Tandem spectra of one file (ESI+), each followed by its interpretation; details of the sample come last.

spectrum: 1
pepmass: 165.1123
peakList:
- {peak_mz: 89.0599, rel: 407, label: "C4H9O2+ (C3H8O2 lost)"}
- {peak_mz: 103.0755, rel: 1000, label: "C5H11O2+ (C2H6O2 lost)"}
- {peak_mz: 109.0650, rel: 65}
- {peak_mz: 119.0857, rel: 131}
- {peak_mz: 123.0804, rel: 82}
- {peak_mz: 137.0962, rel: 93}
- {peak_mz: 141.9787, rel: 68}
- {peak_mz: 147.0443, rel: 85}
- {peak_mz: 147.0806, rel: 70}
- {peak_mz: 148.0871, rel: 71}
ID: Tentatively Triethylene glycol monomethyl ether, COCCOCCOCCO or a related isomer (C7H16O4, [M+H]+). RT 2.1 min.
Ranked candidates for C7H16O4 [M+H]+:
Triethylene glycol monomethyl ether, COCCOCCOCCO 10%
not listed 90%

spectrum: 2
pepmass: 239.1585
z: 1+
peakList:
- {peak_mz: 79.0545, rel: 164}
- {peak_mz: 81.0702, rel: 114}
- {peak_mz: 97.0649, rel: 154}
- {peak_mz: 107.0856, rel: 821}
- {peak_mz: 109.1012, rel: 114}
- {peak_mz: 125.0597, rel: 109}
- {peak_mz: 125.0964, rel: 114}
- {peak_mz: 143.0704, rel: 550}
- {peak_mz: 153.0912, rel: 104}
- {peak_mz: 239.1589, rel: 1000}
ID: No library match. No formula scored well. Low-mass fragments fit 109.1012 C8H13+, 107.0856 C8H11+, 81.0702 C6H9+, 79.0545 C6H7+. RT 2.2 min.

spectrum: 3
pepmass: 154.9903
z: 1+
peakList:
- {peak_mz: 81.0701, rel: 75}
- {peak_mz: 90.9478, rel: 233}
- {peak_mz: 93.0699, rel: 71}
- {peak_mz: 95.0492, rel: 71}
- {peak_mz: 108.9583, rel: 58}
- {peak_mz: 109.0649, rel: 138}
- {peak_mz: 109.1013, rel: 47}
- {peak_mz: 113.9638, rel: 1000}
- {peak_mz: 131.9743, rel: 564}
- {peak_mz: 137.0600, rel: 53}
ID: Likely iron adduct ion: FeC4H7N2O+. RT 2.2 min.

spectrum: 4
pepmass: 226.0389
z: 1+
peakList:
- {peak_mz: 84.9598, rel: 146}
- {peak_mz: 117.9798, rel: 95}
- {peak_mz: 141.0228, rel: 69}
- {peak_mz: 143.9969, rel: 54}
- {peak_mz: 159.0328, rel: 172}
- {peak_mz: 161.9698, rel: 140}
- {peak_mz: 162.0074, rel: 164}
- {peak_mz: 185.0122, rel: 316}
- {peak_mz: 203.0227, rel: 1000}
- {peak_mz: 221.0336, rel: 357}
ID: Likely calcium adduct ion: CaC8H12NO4+. RT 2.3 min.

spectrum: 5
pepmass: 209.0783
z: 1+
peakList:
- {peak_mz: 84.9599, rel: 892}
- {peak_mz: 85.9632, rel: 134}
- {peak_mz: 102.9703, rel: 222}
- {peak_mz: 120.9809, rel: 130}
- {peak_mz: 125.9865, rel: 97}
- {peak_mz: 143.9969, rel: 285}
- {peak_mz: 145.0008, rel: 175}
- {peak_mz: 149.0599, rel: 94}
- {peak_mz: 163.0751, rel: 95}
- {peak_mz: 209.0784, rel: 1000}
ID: Composition C9H14NaO4+; not identified further. Another ion of the same compound would help confirm this. Some main peaks are unassigned, so the spectrum may be mixed. RT 2.3 min.

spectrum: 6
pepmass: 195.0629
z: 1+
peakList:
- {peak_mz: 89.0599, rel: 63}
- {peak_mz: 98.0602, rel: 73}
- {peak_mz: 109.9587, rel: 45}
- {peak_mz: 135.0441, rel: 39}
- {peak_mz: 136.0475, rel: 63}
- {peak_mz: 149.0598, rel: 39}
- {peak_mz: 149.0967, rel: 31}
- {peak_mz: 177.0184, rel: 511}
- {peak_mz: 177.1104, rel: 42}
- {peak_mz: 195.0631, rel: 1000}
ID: Ion formula probably C8H12NaO4+. RT 2.4 min.

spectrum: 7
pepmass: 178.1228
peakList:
- {peak_mz: 91.0544, rel: 110, label: "C7H7+ (C4H9NO lost)"}
- {peak_mz: 119.0493, rel: 183, label: "C8H7O+ (C3H9N lost)"}
- {peak_mz: 119.0857, rel: 27, label: "C9H11+ (C2H5NO lost)"}
- {peak_mz: 121.0885, rel: 16}
- {peak_mz: 132.0808, rel: 35, label: "C9H10N+ (C2H6O lost)"}
- {peak_mz: 135.0020, rel: 20}
- {peak_mz: 144.0074, rel: 16}
- {peak_mz: 160.0759, rel: 222}
- {peak_mz: 160.1120, rel: 37, label: "C11H14N+ (H2O lost)"}
- {peak_mz: 178.1227, rel: 1000, label: "C11H16NO+ (precursor)"}
ID: Composition C11H16NO+; not identified further. This scan alone may not settle the call. RT 2.4 min.

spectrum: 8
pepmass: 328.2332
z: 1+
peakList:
- {peak_mz: 89.0599, rel: 759, label: "C4H9O2+"}
- {peak_mz: 133.0861, rel: 634, label: "C6H13O3+ (C8H21NO4 lost)"}
- {peak_mz: 177.1122, rel: 220, label: "C8H17O4+ (C6H17NO3 lost)"}
- {peak_mz: 195.1229, rel: 34}
- {peak_mz: 239.1492, rel: 51, label: "C10H23O6+ (C4H11NO lost)"}
- {peak_mz: 259.0493, rel: 30}
- {peak_mz: 283.1755, rel: 1000, label: "C12H27O7+ (C2H7N lost)"}
- {peak_mz: 328.2365, rel: 75, label: "C14H34NO7+ (precursor)"}
ID: Tentatively CCOCCOCCOCCOCCOCCOCCO (C14H30O7, [M+NH4]+). Likely class: Organooxygen compounds. RT 2.5 min.
Ranked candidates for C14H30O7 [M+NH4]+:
CCOCCOCCOCCOCCOCCOCCO 63%
not listed 37%

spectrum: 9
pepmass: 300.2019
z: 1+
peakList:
- {peak_mz: 87.0442, rel: 217, label: "C4H7O2+"}
- {peak_mz: 89.0598, rel: 1000, label: "C4H9O2+ (piece *CCOCCO)"}
- {peak_mz: 131.0707, rel: 51, label: "C6H11O3+ (C6H19NO4 lost)"}
- {peak_mz: 133.0861, rel: 616, label: "C6H13O3+ (piece *CCOCCOCCO)"}
- {peak_mz: 177.1125, rel: 201}
- {peak_mz: 195.1228, rel: 43, label: "C8H19O5+ (piece *OCCOCCOCCOCCO)"}
- {peak_mz: 219.1229, rel: 72, label: "C10H19O5+ (C2H11NO2 lost)"}
- {peak_mz: 237.1329, rel: 49, label: "C10H21O6+ (piece *OCCOCCOCCOCCOCCO)"}
- {peak_mz: 239.1482, rel: 81}
- {peak_mz: 283.1754, rel: 518, label: "C12H27O7+ (NH3 lost)"}
ID: [M+NH4]+ of C12H26O7, probably Hexaethylene glycol, OCCOCCOCCOCCOCCOCCO. RT 2.5 min.
Ranked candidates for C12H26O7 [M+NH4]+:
Hexaethylene glycol, OCCOCCOCCOCCOCCOCCO 76%
not listed 24%

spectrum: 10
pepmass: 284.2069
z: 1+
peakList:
- {peak_mz: 89.0599, rel: 603, label: "C4H9O2+ (C8H21NO4 lost)"}
- {peak_mz: 133.0860, rel: 527, label: "C6H13O3+ (C6H17NO3 lost)"}
- {peak_mz: 151.0968, rel: 34}
- {peak_mz: 177.1123, rel: 102}
- {peak_mz: 189.0438, rel: 42}
- {peak_mz: 239.1492, rel: 1000, label: "C10H23O6+ (C2H7N lost)"}
- {peak_mz: 242.9950, rel: 160}
- {peak_mz: 261.0064, rel: 51}
ID: Tentatively 3,6,9,12,15-Pentaoxaheptadecan-1-ol, CCOCCOCCOCCOCCOCCO (C12H26O6, [M+NH4]+). RT 2.5 min.
Ranked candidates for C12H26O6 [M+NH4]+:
3,6,9,12,15-Pentaoxaheptadecan-1-ol, CCOCCOCCOCCOCCOCCO 53%
not listed 47%

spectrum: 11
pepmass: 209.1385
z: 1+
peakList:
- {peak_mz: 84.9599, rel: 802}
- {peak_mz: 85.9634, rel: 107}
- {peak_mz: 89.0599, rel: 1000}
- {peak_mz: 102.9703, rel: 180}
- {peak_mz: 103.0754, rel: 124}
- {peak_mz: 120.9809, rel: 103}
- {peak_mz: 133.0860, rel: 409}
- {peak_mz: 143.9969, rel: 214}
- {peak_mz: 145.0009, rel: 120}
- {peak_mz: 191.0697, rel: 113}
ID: Composition C9H21O5+; not identified further. This scan alone may not settle the call. RT 2.5 min.

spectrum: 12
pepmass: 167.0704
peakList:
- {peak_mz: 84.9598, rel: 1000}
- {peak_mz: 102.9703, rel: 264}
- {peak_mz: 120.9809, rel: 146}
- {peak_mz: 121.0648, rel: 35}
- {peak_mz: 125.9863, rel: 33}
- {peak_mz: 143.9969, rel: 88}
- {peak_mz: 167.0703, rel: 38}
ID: Composition C9H11O3+; not identified further. This scan alone may not settle the call. Some main peaks are unassigned, so the spectrum may be mixed. RT 2.6 min.

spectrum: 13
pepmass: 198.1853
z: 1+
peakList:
- {peak_mz: 81.0701, rel: 141, label: "C6H9+ (C6H15NO lost)"}
- {peak_mz: 83.0856, rel: 44, label: "C6H11+ (C6H13NO lost)"}
- {peak_mz: 100.1121, rel: 172, label: "C6H14N+ (C6H10O lost)"}
- {peak_mz: 115.9641, rel: 61}
- {peak_mz: 116.1071, rel: 28, label: "C6H14NO+ (C6H10 lost)"}
- {peak_mz: 126.9554, rel: 20}
- {peak_mz: 133.9750, rel: 28}
- {peak_mz: 144.9660, rel: 25}
- {peak_mz: 174.9857, rel: 22}
- {peak_mz: 198.1854, rel: 1000, label: "C12H24NO+ (precursor)"}
ID: Ion C12H24NO+, likely [M+H]+ of C12H23NO; structure open. RT 2.6 min.

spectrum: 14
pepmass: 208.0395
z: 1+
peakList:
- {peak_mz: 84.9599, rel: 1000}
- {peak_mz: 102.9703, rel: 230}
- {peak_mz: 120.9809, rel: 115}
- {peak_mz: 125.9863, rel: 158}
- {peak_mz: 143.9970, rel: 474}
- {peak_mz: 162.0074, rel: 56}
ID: Likely calcium adduct ion: CaC7H10N3O2+. RT 2.6 min.

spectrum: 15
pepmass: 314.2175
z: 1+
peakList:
- {peak_mz: 87.0442, rel: 1000, label: "C4H7O2+"}
- {peak_mz: 89.0598, rel: 63, label: "C4H9O2+"}
- {peak_mz: 101.9498, rel: 82}
- {peak_mz: 131.0703, rel: 286, label: "C6H11O3+ (C7H21NO4 lost)"}
- {peak_mz: 137.9715, rel: 52}
- {peak_mz: 161.0126, rel: 90}
- {peak_mz: 219.1228, rel: 451, label: "C10H19O5+ (C3H13NO2 lost)"}
- {peak_mz: 237.1335, rel: 275, label: "C10H21O6+ (C3H11NO lost)"}
- {peak_mz: 245.0336, rel: 73}
- {peak_mz: 250.0235, rel: 74}
ID: Ion formula probably C13H32NO7+. Another ion of the same compound would help confirm this. RT 2.7 min.

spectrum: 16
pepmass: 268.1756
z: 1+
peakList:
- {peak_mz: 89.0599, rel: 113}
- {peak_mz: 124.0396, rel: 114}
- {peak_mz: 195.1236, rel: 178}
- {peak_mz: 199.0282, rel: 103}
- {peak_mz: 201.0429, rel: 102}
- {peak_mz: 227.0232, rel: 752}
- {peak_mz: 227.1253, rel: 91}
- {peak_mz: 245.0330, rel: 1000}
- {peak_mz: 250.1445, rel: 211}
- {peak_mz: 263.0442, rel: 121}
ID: Composition C11H26NO6+; not identified further. This scan alone may not settle the call. Some main peaks are unassigned, so the spectrum may be mixed. RT 2.7 min.

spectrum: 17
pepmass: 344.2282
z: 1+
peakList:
- {peak_mz: 87.0442, rel: 1000, label: "C4H7O2+"}
- {peak_mz: 89.0599, rel: 64, label: "C4H9O2+"}
- {peak_mz: 121.0643, rel: 38}
- {peak_mz: 131.0708, rel: 65, label: "C6H11O3+"}
- {peak_mz: 135.0060, rel: 34}
- {peak_mz: 157.0860, rel: 44, label: "C8H13O3+ (C6H21NO5 lost)"}
- {peak_mz: 175.0967, rel: 493, label: "C8H15O4+ (C6H19NO4 lost)"}
- {peak_mz: 263.1494, rel: 133, label: "C12H23O6+ (C2H11NO2 lost)"}
- {peak_mz: 309.0631, rel: 38}
- {peak_mz: 326.2167, rel: 52}
ID: Tentatively heptaethylene glycol, OCCOCCOCCOCCOCCOCCOCCO or a related isomer (C14H30O8, [M+NH4]+). RT 2.7 min.
Ranked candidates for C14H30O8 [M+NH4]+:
heptaethylene glycol, OCCOCCOCCOCCOCCOCCOCCO 33%
not listed 67%

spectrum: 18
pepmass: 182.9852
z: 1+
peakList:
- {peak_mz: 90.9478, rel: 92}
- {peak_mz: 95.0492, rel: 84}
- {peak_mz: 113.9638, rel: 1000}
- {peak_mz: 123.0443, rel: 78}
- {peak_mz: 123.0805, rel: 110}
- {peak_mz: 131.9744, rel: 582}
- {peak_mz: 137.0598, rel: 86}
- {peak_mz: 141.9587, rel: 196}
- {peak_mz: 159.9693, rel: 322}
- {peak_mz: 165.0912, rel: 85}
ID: Likely iron adduct ion: FeC5H7N2O2+. This scan alone may not settle the call. RT 2.7 min.

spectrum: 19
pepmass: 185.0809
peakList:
- {peak_mz: 84.9599, rel: 877}
- {peak_mz: 95.0492, rel: 222, label: "C6H7O+ (C3H6O3 lost)"}
- {peak_mz: 97.0649, rel: 318, label: "C6H9O+ (C3H4O3 lost)"}
- {peak_mz: 102.9703, rel: 219}
- {peak_mz: 121.0649, rel: 168, label: "C8H9O+ (CH2O2 + H2O lost)"}
- {peak_mz: 125.0598, rel: 1000, label: "C7H9O2+ (C2H4O2 lost)"}
- {peak_mz: 139.0754, rel: 447, label: "C8H11O2+ (CH2O2 lost)"}
- {peak_mz: 143.9969, rel: 248}
- {peak_mz: 167.0704, rel: 302, label: "C9H11O3+ (H2O lost)"}
- {peak_mz: 185.0817, rel: 173, label: "C9H13O4+ (precursor)"}
ID: Ion C9H13O4+, likely [M+H]+ of C9H12O4; structure open. RT 2.7 min.

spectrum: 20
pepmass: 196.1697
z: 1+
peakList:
- {peak_mz: 83.0857, rel: 44, label: "C6H11+ (C6H11NO lost)"}
- {peak_mz: 97.0649, rel: 25, label: "C6H9O+ (C6H13N lost)"}
- {peak_mz: 113.9638, rel: 199}
- {peak_mz: 114.0915, rel: 60, label: "C6H12NO+ (C6H10 lost)"}
- {peak_mz: 131.9743, rel: 121}
- {peak_mz: 138.1279, rel: 596, label: "C9H16N+ (C3H6O lost)"}
- {peak_mz: 149.9616, rel: 23}
- {peak_mz: 172.9773, rel: 19}
- {peak_mz: 196.1697, rel: 1000, label: "C12H22NO+ (precursor)"}
ID: Ion formula probably C12H22NO+. RT 2.8 min.

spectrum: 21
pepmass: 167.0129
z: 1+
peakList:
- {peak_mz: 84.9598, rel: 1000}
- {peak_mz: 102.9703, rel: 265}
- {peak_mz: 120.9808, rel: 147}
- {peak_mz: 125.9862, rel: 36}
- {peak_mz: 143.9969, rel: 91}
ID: Likely inorganic or metal-containing ion. RT 2.8 min.

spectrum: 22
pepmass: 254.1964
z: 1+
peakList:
- {peak_mz: 87.0443, rel: 114, label: "C4H7O2+ (C7H21NO3 lost)"}
- {peak_mz: 89.0598, rel: 386, label: "C4H9O2+ (C7H19NO3 lost)"}
- {peak_mz: 103.0755, rel: 548, label: "C5H11O2+ (C6H17NO3 lost)"}
- {peak_mz: 133.0861, rel: 207, label: "C6H13O3+ (C5H15NO2 lost)"}
- {peak_mz: 151.0965, rel: 381, label: "C6H15O4+ (C5H13NO lost)"}
- {peak_mz: 209.1385, rel: 1000, label: "C9H21O5+ (C2H7N lost)"}
- {peak_mz: 213.0439, rel: 111}
- {peak_mz: 218.1181, rel: 123}
- {peak_mz: 231.0549, rel: 110}
- {peak_mz: 254.1972, rel: 148, label: "C11H28NO5+ (precursor)"}
ID: Ion C11H28NO5+, likely [M+NH4]+ of C11H24O5; structure open. RT 2.8 min.

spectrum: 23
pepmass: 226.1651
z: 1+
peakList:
- {peak_mz: 84.9599, rel: 190}
- {peak_mz: 89.0599, rel: 459, label: "C4H9O2+ (C5H15NO3 lost)"}
- {peak_mz: 103.0754, rel: 1000, label: "C5H11O2+ (C4H13NO3 lost)"}
- {peak_mz: 114.9562, rel: 135}
- {peak_mz: 117.9798, rel: 255}
- {peak_mz: 133.0860, rel: 291, label: "C6H13O3+ (C3H11NO2 lost)"}
- {peak_mz: 147.1017, rel: 140, label: "C7H15O3+ (C2H9NO2 lost)"}
- {peak_mz: 161.9698, rel: 380}
- {peak_mz: 162.0074, rel: 362}
- {peak_mz: 209.1386, rel: 674, label: "C9H21O5+ (NH3 lost)"}
ID: Tentatively COCCOCCOCCOCCO or a related isomer (C9H20O5, [M+NH4]+). This scan alone may not settle the call. RT 2.8 min.
Ranked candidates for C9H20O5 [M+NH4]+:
COCCOCCOCCOCCO 38%
not listed 62%

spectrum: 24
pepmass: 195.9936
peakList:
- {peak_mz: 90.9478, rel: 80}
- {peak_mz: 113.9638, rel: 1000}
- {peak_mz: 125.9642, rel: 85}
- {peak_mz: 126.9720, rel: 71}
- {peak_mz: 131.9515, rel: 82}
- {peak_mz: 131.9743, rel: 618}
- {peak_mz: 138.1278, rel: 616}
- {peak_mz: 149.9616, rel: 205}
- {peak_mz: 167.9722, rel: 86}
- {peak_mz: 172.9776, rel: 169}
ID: Likely inorganic or metal-containing ion. RT 2.8 min.

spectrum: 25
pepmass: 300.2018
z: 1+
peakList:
- {peak_mz: 89.0598, rel: 1000, label: "C4H9O2+ (piece *CCOCCO)"}
- {peak_mz: 133.0859, rel: 588, label: "C6H13O3+ (piece *CCOCCOCCO)"}
- {peak_mz: 177.1122, rel: 175}
- {peak_mz: 195.1227, rel: 35}
- {peak_mz: 239.1490, rel: 34}
- {peak_mz: 283.1753, rel: 446, label: "C12H27O7+ (NH3 lost)"}
ID: [M+NH4]+ of C12H26O7, probably Hexaethylene glycol, OCCOCCOCCOCCOCCOCCO. RT 2.9 min.
Ranked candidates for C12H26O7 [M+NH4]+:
Hexaethylene glycol, OCCOCCOCCOCCOCCOCCO 77%
not listed 23%

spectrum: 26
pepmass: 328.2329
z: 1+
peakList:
- {peak_mz: 89.0598, rel: 790, label: "C4H9O2+"}
- {peak_mz: 133.0860, rel: 621, label: "C6H13O3+ (C8H21NO4 lost)"}
- {peak_mz: 177.1123, rel: 242, label: "C8H17O4+ (C6H17NO3 lost)"}
- {peak_mz: 195.1229, rel: 46, label: "C8H19O5+ (C6H15NO2 lost)"}
- {peak_mz: 227.1756, rel: 48}
- {peak_mz: 239.1494, rel: 45, label: "C10H23O6+ (C4H11NO lost)"}
- {peak_mz: 283.1755, rel: 1000, label: "C12H27O7+ (C2H7N lost)"}
- {peak_mz: 328.2336, rel: 74, label: "C14H34NO7+ (precursor)"}
ID: Tentatively CCOCCOCCOCCOCCOCCOCCO (C14H30O7, [M+NH4]+). RT 2.9 min.
Ranked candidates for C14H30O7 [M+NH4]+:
CCOCCOCCOCCOCCOCCOCCO 63%
not listed 37%

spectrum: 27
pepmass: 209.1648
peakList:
- {peak_mz: 82.0653, rel: 137, label: "C5H8N+ (C7H13NO lost)"}
- {peak_mz: 83.0857, rel: 223, label: "C6H11+ (C6H10N2O lost)"}
- {peak_mz: 84.9599, rel: 480}
- {peak_mz: 100.1121, rel: 905, label: "C6H14N+ (C6H7NO lost)"}
- {peak_mz: 102.9703, rel: 110}
- {peak_mz: 110.0601, rel: 97, label: "C6H8NO+ (C6H13N lost)"}
- {peak_mz: 127.0868, rel: 113, label: "C6H11N2O+ (C6H10 lost)"}
- {peak_mz: 139.0865, rel: 247, label: "C7H11N2O+ (C5H10 lost)"}
- {peak_mz: 143.9969, rel: 174}
- {peak_mz: 209.1653, rel: 1000, label: "C12H21N2O+ (precursor)"}
ID: Ion formula probably C12H21N2O+. This scan alone may not settle the call. RT 2.9 min.

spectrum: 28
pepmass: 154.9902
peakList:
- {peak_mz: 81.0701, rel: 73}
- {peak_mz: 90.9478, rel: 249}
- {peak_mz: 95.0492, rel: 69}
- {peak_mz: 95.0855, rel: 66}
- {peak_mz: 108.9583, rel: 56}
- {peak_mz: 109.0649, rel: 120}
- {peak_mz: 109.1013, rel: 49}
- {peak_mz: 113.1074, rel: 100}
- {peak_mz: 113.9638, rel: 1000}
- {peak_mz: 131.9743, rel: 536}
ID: Likely iron adduct ion: FeC4H7N2O+. RT 2.9 min.

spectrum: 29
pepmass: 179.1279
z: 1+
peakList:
- {peak_mz: 89.0598, rel: 1000, label: "C4H9O2+ (C4H10O2 lost)"}
- {peak_mz: 117.0911, rel: 698, label: "C6H13O2+ (C2H6O2 lost)"}
- {peak_mz: 128.9509, rel: 46}
- {peak_mz: 133.0649, rel: 55}
- {peak_mz: 133.0860, rel: 151, label: "C6H13O3+ (C2H6O lost)"}
- {peak_mz: 133.1011, rel: 51}
- {peak_mz: 151.0755, rel: 60}
- {peak_mz: 155.9748, rel: 90}
- {peak_mz: 161.0596, rel: 58}
- {peak_mz: 179.1277, rel: 49, label: "C8H19O4+ (precursor)"}
ID: Tentatively 2-[2-(2-Ethoxyethoxy)ethoxy]ethanol, CCOCCOCCOCCO or a related isomer (C8H18O4, [M+H]+). RT 3.0 min.
Ranked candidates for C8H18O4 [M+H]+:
2-[2-(2-Ethoxyethoxy)ethoxy]ethanol, CCOCCOCCOCCO 27%
not listed 73%

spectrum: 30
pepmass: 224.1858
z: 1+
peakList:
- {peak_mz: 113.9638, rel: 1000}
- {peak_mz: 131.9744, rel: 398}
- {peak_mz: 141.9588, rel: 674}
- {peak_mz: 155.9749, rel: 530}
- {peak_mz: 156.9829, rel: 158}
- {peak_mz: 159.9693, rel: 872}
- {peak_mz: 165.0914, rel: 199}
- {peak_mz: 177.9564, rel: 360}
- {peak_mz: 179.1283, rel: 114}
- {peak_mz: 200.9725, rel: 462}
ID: Composition C10H26NO4+; not identified further. Some main peaks are unassigned, so the spectrum may be mixed. RT 3.0 min.

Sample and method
Source given for the study: environmental samples
Instrument: Q Exactive
Sample: material: aerosol filter extract
Title: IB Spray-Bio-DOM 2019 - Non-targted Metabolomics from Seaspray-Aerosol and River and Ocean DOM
